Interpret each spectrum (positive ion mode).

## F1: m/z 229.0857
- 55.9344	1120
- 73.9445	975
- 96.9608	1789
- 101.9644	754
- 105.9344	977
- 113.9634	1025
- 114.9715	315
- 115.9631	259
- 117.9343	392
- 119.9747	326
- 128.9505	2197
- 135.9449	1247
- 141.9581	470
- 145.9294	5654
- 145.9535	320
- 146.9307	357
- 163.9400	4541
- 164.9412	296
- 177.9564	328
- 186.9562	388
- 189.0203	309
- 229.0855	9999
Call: Likely inorganic or metal-containing ion. (p = 0.80). Retention time: 0.1 min.

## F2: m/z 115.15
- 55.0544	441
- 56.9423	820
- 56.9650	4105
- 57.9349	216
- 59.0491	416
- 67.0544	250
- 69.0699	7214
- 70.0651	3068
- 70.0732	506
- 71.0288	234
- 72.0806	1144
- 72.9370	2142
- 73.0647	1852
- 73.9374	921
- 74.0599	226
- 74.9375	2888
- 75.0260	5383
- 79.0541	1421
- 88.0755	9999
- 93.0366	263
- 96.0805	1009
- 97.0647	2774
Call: Unassigned. Retention time: 0.8 min.

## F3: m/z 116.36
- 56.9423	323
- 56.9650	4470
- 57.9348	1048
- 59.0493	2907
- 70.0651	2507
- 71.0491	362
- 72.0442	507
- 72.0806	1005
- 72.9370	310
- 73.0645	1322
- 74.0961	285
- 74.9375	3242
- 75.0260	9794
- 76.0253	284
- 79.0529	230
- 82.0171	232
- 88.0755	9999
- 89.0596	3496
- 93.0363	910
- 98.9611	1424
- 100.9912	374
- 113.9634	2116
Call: Unassigned. Retention time: 0.8 min.

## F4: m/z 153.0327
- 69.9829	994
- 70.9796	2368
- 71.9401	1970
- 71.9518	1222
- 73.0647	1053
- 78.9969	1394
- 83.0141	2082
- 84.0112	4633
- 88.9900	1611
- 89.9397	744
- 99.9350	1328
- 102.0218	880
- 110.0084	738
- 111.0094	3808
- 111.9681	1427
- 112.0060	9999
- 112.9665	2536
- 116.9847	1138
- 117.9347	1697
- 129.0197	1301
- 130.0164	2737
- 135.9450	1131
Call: Low-mass fragments fit 83.0141 C4H3O2+. Retention time: 1.1 min.

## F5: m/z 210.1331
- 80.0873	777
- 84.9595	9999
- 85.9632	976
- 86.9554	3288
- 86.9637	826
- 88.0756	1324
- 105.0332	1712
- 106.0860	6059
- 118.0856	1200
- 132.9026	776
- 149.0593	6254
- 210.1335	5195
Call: Low-mass fragments fit 118.0856 C5H12NO2+, 106.0860 C4H12NO2+, 88.0756 C4H10NO+. Retention time: 1.1 min.

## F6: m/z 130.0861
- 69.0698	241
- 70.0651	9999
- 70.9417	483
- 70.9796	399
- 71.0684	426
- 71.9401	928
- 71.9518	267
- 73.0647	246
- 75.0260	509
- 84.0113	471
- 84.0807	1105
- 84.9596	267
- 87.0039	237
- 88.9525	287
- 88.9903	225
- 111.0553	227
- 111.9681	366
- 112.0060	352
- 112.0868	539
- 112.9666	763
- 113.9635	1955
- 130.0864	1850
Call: Low-mass fragments fit 84.0807 C5H10N+, 70.0651 C4H8N+. Possible markers: 70.0651 (proline immonium). Retention time: 1.1 min.

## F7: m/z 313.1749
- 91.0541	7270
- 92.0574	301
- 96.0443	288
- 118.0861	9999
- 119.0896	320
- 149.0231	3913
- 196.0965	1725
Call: Low-mass fragments fit 118.0861 C5H12NO2+. Retention time: 1.3 min.

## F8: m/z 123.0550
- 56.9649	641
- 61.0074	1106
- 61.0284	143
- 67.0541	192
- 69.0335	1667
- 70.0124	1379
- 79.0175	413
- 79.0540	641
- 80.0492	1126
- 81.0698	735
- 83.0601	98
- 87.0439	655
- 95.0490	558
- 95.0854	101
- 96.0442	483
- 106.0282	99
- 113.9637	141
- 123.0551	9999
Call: No confident match or formula. Retention time: 1.3 min.

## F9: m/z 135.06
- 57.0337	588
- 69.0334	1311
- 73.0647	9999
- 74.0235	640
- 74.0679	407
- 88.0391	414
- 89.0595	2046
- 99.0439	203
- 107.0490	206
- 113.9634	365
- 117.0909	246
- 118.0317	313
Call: Low-mass fragments fit 57.0337 C3H5O+. Retention time: 1.4 min.

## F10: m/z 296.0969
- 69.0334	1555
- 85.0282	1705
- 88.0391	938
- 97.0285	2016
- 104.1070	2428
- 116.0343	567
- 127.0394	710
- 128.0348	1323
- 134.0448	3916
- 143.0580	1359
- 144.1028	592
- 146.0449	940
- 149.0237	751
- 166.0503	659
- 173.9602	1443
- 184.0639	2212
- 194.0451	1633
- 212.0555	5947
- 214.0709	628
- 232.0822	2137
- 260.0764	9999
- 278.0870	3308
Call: Low-mass fragments fit 104.1070 C5H14NO+, 88.0391 C3H6NO2+. Possible markers: 104.1070 (choline). Retention time: 1.4 min.

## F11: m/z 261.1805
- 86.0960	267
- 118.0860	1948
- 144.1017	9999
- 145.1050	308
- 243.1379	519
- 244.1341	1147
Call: Low-mass fragments fit 118.0860 C5H12NO2+. Retention time: 1.5 min.

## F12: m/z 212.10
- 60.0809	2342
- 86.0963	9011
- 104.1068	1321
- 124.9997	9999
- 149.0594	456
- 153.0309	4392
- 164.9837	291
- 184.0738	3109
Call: Low-mass fragments fit 104.1068 C5H14NO+, 86.0963 C5H12N+, 60.0809 C3H10N+. Retention time: 1.5 min.

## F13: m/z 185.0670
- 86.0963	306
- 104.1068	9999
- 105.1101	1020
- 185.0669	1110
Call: Likely choline sulfate, C[N+](C)(C)CCOS(=O)(=O)[O-] (C5H13NO4S, [M+H]+). The selected precursor is its M+1 isotope peak. (p = 0.78). Retention time: 1.5 min.

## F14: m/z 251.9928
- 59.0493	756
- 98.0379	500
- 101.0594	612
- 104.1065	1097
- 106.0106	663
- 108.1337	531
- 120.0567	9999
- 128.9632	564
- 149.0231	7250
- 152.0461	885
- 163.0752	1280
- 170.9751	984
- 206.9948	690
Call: No annotation. Retention time: 1.5 min.

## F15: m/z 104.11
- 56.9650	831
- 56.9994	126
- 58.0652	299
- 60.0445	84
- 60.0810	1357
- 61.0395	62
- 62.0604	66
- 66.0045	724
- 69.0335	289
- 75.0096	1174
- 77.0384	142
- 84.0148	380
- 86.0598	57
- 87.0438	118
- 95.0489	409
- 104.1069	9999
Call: Unknown. Retention time: 1.5 min.

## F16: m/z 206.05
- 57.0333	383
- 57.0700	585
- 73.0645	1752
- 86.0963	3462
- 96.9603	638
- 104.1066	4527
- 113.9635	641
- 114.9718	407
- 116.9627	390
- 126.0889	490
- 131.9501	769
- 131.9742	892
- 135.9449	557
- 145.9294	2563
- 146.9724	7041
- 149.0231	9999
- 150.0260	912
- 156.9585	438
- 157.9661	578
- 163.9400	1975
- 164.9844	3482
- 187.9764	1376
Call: Low-mass fragments fit 86.0963 C5H12N+, 57.0700 C4H9+. Possible markers: 86.0963 (leucine or isoleucine immonium). Retention time: 1.5 min.

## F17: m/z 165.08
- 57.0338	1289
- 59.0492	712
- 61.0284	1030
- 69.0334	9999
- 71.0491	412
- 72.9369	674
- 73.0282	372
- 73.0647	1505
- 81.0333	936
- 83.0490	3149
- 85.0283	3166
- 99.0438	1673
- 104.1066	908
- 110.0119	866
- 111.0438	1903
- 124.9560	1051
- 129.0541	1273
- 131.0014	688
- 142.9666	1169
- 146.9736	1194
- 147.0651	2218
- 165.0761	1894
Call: Low-mass fragments fit 104.1066 C5H14NO+, 59.0492 C3H7O+, 57.0338 C3H5O+. Retention time: 1.6 min.

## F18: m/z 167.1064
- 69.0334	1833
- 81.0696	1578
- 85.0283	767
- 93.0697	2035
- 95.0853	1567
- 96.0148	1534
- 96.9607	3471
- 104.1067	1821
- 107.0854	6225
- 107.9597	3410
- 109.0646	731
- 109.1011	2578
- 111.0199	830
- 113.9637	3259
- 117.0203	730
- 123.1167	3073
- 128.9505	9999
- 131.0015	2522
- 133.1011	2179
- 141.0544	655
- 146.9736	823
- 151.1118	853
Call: Low-mass fragments fit 104.1067 C5H14NO+. Possible markers: 104.1067 (choline). Retention time: 1.6 min.

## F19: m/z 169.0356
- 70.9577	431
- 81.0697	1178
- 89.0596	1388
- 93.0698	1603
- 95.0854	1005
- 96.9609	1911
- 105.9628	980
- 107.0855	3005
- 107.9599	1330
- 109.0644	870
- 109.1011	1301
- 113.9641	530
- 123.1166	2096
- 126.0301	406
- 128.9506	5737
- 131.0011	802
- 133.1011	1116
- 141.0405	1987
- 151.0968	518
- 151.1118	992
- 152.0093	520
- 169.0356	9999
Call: Low-mass fragments fit 89.0596 C4H9O2+. Possible markers: 89.0596 (polyethylene glycol unit). Retention time: 1.7 min.

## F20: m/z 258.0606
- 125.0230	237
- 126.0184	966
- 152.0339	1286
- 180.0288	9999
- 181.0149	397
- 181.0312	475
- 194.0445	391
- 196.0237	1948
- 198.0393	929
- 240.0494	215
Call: Unassigned. Retention time: 1.7 min.

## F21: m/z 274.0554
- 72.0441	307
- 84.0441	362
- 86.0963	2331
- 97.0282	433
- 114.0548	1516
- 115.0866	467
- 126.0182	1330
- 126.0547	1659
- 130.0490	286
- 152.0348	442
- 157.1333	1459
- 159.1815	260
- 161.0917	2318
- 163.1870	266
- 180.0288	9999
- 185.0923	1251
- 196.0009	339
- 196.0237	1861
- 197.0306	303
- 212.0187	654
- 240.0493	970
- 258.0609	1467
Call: Low-mass fragments fit 86.0963 C5H12N+. Possible markers: 86.0963 (leucine or isoleucine immonium). Retention time: 1.7 min.

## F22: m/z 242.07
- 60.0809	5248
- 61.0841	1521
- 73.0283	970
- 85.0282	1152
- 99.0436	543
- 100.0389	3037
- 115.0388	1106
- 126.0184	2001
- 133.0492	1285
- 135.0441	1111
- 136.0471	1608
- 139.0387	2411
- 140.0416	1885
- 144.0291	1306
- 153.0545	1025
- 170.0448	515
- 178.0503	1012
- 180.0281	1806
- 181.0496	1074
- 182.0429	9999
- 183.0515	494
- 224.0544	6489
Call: Low-mass fragments fit 73.0283 C3H5O2+, 60.0809 C3H10N+. Retention time: 1.7 min.

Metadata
Listed for the study as a whole: Bacteria, Fungi
Instrument: Q Exactive Plus
Method: reverse phase LC-MS/MS, Q Exactive Plus
Extract: ethanol swab extract
Material: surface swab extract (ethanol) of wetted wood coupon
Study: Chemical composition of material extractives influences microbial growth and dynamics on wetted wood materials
